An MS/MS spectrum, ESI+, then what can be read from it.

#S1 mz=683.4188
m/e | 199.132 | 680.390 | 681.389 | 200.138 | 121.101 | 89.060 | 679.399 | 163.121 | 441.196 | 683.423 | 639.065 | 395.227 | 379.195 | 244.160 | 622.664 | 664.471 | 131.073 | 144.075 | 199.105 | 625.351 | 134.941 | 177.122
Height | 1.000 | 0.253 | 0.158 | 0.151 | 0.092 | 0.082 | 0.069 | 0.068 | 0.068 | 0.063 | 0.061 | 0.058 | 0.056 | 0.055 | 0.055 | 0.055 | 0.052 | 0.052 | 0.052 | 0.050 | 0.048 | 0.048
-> By mass alone: 121.101 C9H13+, 89.060 C4H9O2+. No formula scored well. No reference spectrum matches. Retention time: 254 s.

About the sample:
Source: Homo sapiens
Acquired on: maXis
Study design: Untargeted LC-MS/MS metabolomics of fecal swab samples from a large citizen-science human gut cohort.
Material: feces
Extract: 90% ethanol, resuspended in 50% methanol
Clinical group: unhealthy (not otherwise specified)
Title: AmericanGut3K dataset
